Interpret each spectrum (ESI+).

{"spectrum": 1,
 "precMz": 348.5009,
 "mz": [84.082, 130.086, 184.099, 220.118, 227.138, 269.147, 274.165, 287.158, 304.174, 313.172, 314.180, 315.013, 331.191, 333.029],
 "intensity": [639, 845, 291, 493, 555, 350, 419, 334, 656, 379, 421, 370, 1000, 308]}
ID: Fragments with one fitting formula: 130.086 C6H12NO2+. Elutes at 13 s.

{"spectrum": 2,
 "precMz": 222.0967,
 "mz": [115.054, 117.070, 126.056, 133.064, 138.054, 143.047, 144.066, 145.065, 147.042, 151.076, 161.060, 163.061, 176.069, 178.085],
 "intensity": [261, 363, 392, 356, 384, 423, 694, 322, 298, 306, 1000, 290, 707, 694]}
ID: Ion formula C8H16NO6+; adduct and structure open. This scan alone may not settle the call. Elutes at 19 s.

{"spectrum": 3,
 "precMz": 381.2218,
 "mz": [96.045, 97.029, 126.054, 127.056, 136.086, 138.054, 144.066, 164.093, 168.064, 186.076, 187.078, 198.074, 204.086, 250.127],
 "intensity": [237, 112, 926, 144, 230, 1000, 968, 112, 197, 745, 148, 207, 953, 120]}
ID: Best ion formula, uncertain: C16H33N2O8+. Class: Organooxygen compounds. Confidence 0.67. Elutes at 26 s.
Fragment ions: m/z 96.045 C5H6NO+ | m/z 97.029 C5H5O2+ | m/z 126.054 C6H8NO2+ | m/z 138.054 C7H8NO2+ | m/z 164.093 C9H12N2O+• | m/z 168.064 C8H10NO3+ | m/z 198.074 C9H12NO4+ | m/z 204.086 C8H14NO5+ | m/z 250.127 C10H20NO6+

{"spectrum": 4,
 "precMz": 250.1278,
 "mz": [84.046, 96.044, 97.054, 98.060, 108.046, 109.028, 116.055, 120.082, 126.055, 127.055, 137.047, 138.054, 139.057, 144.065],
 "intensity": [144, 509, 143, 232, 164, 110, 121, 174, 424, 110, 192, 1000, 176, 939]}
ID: Tentatively CCOC1OC(CO)C(O)C(O)C1NC(C)=O (C10H19NO6, [M+H]+). Class: Organooxygen compounds. Confidence 0.58. Elutes at 27 s.
Structure candidates for C10H19NO6 [M+H]+, most likely first: 0.58 CCOC1OC(CO)C(O)C(O)C1NC(C)=O | 0.05 COC1OC(CO)C(O)C(OC)C1NC(C)=O | 0.37 something else
Fragment ions: m/z 96.044 C5H6NO+ | m/z 98.060 C5H8NO+ | m/z 109.028 C6H5O2+ | m/z 126.055 C6H8NO2+ | m/z 137.047 C7H7NO2+• | m/z 138.054 C7H8NO2+ | m/z 144.065 C6H10NO3+

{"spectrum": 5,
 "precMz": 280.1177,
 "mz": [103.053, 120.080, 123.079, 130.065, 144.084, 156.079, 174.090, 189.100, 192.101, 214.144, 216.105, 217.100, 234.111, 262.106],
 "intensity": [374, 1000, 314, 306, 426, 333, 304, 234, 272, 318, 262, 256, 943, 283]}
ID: Likely formula C14H17NO5 ([M+H]+, ion C14H18NO5+). This scan alone may not settle the call. Confidence 0.73. Elutes at 31 s.
Fragment ions: m/z 103.053 C8H7+ | m/z 120.080 C8H10N+ | m/z 130.065 C9H8N+ | m/z 174.090 C11H12NO+ | m/z 192.101 C11H14NO2+ | m/z 234.111 C13H16NO3+ | m/z 262.106 C14H16NO4+

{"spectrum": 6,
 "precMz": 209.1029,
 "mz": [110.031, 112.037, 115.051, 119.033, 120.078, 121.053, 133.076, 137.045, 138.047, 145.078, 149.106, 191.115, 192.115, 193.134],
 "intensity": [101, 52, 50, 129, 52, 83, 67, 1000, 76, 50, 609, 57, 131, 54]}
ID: Likely formula C9H12N4O2 ([M+H]+, ion C9H13N4O2+). Class: Imidazopyrimidines. This scan alone may not settle the call. Confidence 0.90. Elutes at 35 s.
Fragment ions: m/z 133.076 C8H9N2+ | m/z 137.045 C5H5N4O+

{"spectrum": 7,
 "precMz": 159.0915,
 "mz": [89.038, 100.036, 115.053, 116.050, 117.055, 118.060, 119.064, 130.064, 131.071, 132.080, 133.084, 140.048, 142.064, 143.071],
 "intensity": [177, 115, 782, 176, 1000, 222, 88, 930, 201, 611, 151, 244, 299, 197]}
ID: Likely formula C10H10N2 ([M+H]+, ion C10H11N2+). Class: Indoles and derivatives. This scan alone may not settle the call. Confidence 0.88. Elutes at 51 s.
Structure candidates for C10H10N2 [M+H]+, most likely first: 0.35 1,2,3,4-tetrahydropyrrolo[2,3-b]indole, c1ccc2c3c([nH]c2c1)NCC3 | 0.13 3-(aziridin-2-yl)-1H-indole, c1ccc2c(C3CN3)c[nH]c2c1 | 0.07 2-(1H-indol-3-yl)ethanimine, N=CCc1c[nH]c2ccccc12 | 0.45 something else
Fragment ions: m/z 89.038 C7H5+ | m/z 115.053 C9H7+ | m/z 130.064 C9H8N+ | m/z 132.080 C9H10N+ | m/z 142.064 C10H8N+

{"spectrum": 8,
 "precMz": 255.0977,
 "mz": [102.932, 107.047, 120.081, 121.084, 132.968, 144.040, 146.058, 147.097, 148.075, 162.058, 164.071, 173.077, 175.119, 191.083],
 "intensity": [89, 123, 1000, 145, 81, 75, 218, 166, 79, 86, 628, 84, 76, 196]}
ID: Best ion formula, uncertain: C11H15N2O5+. Confidence 0.54. Elutes at 57 s.
Fragment ions: m/z 120.081 C8H10N+ | m/z 148.075 C9H10NO+ | m/z 164.071 C9H10NO2+

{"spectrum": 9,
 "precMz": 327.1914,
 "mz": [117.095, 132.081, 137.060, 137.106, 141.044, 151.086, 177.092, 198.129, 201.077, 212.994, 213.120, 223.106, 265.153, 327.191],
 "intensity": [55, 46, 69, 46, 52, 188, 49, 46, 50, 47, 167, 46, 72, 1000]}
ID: Fragments with one fitting formula: 151.086 C8H11N2O+, 137.106 C8H13N2+, 132.081 C9H10N+. Elutes at 61 s.

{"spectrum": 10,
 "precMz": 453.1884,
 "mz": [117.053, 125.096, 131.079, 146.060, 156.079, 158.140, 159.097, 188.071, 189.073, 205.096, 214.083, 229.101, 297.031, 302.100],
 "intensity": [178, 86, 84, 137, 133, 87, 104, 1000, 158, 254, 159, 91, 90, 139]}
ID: Fragments with one fitting formula: 156.079 C11H10N+, 125.096 C8H13O+. Elutes at 64 s.

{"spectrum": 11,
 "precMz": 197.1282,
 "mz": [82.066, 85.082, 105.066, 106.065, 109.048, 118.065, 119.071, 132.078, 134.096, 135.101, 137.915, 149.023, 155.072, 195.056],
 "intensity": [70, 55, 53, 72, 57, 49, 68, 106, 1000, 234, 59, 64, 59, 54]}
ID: Tentatively alpha-Amino-1H-pyrrole-1-hexanoic acid, NC(CCCCn1cccc1)C(=O)O (C10H16N2O2, [M+H]+). This scan alone may not settle the call. Confidence 0.54. Elutes at 75 s.
Structure candidates for C10H16N2O2 [M+H]+, most likely first: 0.54 alpha-Amino-1H-pyrrole-1-hexanoic acid, NC(CCCCn1cccc1)C(=O)O | 0.04 2-amino-6-(1H-pyrrol-2-yl)hexanoic acid, NC(CCCCc1ccc[nH]1)C(=O)O | 0.42 something else
Fragment ions: m/z 105.066 C3H9N2O2+ | m/z 106.065 C7H8N+ | m/z 118.065 C8H8N+ | m/z 134.096 C9H12N+

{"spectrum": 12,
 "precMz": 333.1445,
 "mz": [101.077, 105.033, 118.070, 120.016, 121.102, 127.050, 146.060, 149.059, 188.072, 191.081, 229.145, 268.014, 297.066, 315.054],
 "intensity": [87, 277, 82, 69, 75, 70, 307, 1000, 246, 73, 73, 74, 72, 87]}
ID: Likely formula C17H20N2O5 ([M+H]+, ion C17H21N2O5+). Class: Carboxylic acids and derivatives. This scan alone may not settle the call. Confidence 0.88. Elutes at 129 s.
Structure candidates for C17H20N2O5 [M+H]+, most likely first: 0.12 O=C(O)CCCCC(=O)NC(Cc1c[nH]c2ccccc12)C(=O)O (in silico) | 0.09 CC(CCC(=O)NC(Cc1c[nH]c2ccccc12)C(=O)O)C(=O)O | 0.08 CC(CCC(=O)O)C(=O)NC(Cc1c[nH]c2ccccc12)C(=O)O | 0.06 CCOC(=O)CCC(=O)NC(Cc1c[nH]c2ccccc12)C(=O)O | 0.65 something else
Fragment ions: m/z 105.033 C7H5O+ | m/z 127.050 C5H7N2O2+ | m/z 146.060 C9H8NO+ | m/z 149.059 C9H9O2+ | m/z 191.081 C10H11N2O2+

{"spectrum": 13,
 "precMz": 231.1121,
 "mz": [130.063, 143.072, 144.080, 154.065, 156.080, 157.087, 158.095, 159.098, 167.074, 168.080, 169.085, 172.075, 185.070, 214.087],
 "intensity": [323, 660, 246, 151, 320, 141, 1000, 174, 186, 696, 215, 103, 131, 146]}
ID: Ion formula C13H15N2O2+; adduct and structure open. Class: Harmala alkaloids. Confidence 1.00. Elutes at 133 s.
Fragment ions: m/z 143.072 C10H9N+• | m/z 144.080 C10H10N+ | m/z 154.065 C11H8N+ | m/z 156.080 C11H10N+ | m/z 168.080 C12H10N+ | m/z 172.075 C11H10NO+ | m/z 185.070 C11H9N2O+

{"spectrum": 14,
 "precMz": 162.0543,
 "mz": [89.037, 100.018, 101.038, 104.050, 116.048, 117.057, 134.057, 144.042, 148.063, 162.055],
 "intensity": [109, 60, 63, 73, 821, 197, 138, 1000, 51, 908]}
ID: Ion formula C9H8NO2+; adduct and structure open. This scan alone may not settle the call. Elutes at 149 s.

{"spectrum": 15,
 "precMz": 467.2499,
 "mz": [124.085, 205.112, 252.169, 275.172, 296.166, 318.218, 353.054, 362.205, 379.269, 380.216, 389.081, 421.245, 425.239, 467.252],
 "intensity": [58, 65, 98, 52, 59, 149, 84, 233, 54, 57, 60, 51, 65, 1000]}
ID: Losses from the precursor: C2H2O to 425.239, CH2O2 to 421.245. Elutes at 150 s.

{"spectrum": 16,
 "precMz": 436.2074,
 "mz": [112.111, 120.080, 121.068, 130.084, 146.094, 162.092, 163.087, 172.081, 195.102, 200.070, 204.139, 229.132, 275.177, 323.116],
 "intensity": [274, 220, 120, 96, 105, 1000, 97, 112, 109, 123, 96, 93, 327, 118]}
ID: Fragments with one fitting formula: 120.080 C8H10N+, 112.111 C7H14N+. Elutes at 151 s.

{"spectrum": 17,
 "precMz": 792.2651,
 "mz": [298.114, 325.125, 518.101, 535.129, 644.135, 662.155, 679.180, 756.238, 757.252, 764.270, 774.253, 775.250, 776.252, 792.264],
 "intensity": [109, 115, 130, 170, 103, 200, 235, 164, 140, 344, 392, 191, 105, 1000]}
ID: Losses from the precursor: H2O to 774.253, CO to 764.270. Elutes at 154 s.

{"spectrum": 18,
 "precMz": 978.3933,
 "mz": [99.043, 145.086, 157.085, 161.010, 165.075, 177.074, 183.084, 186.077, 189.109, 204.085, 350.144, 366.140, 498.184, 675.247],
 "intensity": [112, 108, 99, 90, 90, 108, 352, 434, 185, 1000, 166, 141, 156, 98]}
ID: Fragments with one fitting formula: 157.085 C8H13O3+, 145.086 C7H13O3+. Elutes at 159 s.

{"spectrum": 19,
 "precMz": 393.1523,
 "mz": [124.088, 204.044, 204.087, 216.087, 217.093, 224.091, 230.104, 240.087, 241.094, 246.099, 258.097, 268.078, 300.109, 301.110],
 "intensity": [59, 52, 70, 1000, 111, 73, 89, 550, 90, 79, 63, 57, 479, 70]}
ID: Tentatively COC(=O)NC(C(=O)OC)C(O)Cc1c(C)nc2n(C)c3nc[nH]c3c(=O)n12 (C16H20N6O6, [M+H]+). Class: Carboxylic acids and derivatives. Confidence 0.64. Elutes at 166 s.
Structure candidates for C16H20N6O6 [M+H]+, most likely first: 0.64 COC(=O)NC(C(=O)OC)C(O)Cc1c(C)nc2n(C)c3nc[nH]c3c(=O)n12 | 0.03 COC(=O)NC(CC(O)c1c(C)nc2n(C)c3nc[nH]c3c(=O)n12)C(=O)OC (in silico) | 0.33 something else
Fragment ions: m/z 216.087 C10H10N5O+ | m/z 224.091 C11H14NO4+ | m/z 300.109 C14H14N5O3+

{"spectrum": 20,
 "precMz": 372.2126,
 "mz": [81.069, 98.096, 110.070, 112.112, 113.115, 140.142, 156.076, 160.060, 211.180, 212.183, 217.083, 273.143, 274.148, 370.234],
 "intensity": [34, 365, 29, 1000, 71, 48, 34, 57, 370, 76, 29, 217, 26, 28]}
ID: Candidate ion formulas, none certain: C17H30N3O6+ 0.88. Top candidate: [M+H]+ of C17H29N3O6. Under C17H30N3O6+: main product ions: 273.143 C12H21N2O5+, 211.180 C12H23N2O+, 160.060 C6H10NO4+, 140.142 C9H18N+, 112.112 C7H14N+, 98.096 C6H12N+. Elutes at 169 s.

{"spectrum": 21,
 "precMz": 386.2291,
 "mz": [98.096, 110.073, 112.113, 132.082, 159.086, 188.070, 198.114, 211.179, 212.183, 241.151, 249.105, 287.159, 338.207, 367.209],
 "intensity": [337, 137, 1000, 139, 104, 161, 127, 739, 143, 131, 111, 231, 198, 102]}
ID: Fragments with one fitting formula: 98.096 C6H12N+. Elutes at 174 s.

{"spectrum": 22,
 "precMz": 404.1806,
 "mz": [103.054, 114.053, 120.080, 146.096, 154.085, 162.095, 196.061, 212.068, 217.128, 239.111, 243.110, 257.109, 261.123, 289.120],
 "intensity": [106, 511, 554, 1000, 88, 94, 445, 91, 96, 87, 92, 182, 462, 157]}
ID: Fragments with one fitting formula: 146.096 C10H12N+, 120.080 C8H10N+, 103.054 C8H7+. Elutes at 178 s.

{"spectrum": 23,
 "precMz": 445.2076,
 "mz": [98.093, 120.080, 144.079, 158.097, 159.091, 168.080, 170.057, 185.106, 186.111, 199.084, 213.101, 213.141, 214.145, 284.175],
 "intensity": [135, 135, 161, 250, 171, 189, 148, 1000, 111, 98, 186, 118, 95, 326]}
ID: Fragments with one fitting formula: 159.091 C10H11N2+, 144.079 C10H10N+, 120.080 C8H10N+. Elutes at 189 s.

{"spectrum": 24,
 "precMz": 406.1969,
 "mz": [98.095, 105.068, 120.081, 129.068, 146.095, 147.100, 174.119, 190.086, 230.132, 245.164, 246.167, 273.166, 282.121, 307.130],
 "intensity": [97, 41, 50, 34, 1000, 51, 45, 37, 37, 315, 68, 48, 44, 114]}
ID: Best ion formula, uncertain: C20H28N3O6+. Confidence 0.62. Elutes at 190 s.
Fragment ions: m/z 120.081 C8H10N+ | m/z 146.095 C10H12N+ | m/z 245.164 C15H21N2O+ | m/z 307.130 C18H17N3O2+•

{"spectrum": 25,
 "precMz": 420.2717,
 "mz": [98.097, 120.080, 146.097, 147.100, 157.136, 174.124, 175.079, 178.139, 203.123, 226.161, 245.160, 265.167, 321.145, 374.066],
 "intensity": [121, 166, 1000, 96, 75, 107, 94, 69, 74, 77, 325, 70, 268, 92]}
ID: Fragments with one fitting formula: 120.080 C8H10N+, 98.097 C6H12N+. Elutes at 192 s.

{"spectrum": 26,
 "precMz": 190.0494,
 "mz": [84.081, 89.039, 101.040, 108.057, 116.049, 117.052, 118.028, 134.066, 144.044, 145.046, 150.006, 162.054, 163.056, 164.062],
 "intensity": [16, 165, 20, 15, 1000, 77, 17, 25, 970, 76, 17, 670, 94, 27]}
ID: Tentatively Kynurenic acid, O=C(O)c1cc(=O)c2ccccc2[nH]1 (C10H7NO3, [M+H]+). Class: Quinolines and derivatives. Confidence 0.50. Elutes at 195 s.
Structure candidates for C10H7NO3 [M+H]+, most likely first: 0.50 Kynurenic acid, O=C(O)c1cc(=O)c2ccccc2[nH]1 | 0.05 8-hydroxy-2-quinolinecarboxylic acid, O=C(O)c1ccc2cccc(O)c2n1 | 0.45 something else
Fragment ions: m/z 116.049 C8H6N+ | m/z 144.044 C9H6NO+ | m/z 162.054 C9H8NO2+

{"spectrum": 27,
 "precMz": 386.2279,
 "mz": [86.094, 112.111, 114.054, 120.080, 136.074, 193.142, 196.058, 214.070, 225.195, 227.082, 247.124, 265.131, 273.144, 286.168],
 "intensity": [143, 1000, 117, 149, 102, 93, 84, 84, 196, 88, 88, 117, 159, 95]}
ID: Best ion formula, uncertain: C18H32N3O6+. Confidence 0.52. Elutes at 195 s.
Fragment ions: m/z 112.111 C7H14N+ | m/z 114.054 C5H8NO2+ | m/z 120.080 C8H10N+ | m/z 193.142 C9H21O4+ | m/z 214.070 C9H12NO5+ | m/z 225.195 C13H25N2O+ | m/z 273.144 C12H21N2O5+

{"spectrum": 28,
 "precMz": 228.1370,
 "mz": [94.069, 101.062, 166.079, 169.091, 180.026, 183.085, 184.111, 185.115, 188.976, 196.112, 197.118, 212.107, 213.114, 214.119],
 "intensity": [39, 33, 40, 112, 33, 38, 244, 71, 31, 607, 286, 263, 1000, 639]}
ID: Likely formula C15H17NO ([M+H]+, ion C15H18NO+). Confidence 0.82. Elutes at 200 s.
Fragment ions: m/z 184.111 C13H14N+ | m/z 196.112 C14H14N+ | m/z 212.107 C14H14NO+ | m/z 213.114 C14H15NO+•

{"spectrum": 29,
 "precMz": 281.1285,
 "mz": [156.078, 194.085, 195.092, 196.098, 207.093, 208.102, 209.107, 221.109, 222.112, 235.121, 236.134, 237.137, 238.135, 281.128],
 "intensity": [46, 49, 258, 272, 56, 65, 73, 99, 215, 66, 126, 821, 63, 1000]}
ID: Likely formula C17H16N2O2 ([M+H]+, ion C17H17N2O2+). Elutes at 201 s.

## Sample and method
Organism or sample type: Mus musculus
Instrument: impact
Sample metadata: material: caecum tissue; method: C18 RP-UHPLC, Bruker Maxis Impact, positive ESI; extract: methanol-water (1:1); health: healthy
Study: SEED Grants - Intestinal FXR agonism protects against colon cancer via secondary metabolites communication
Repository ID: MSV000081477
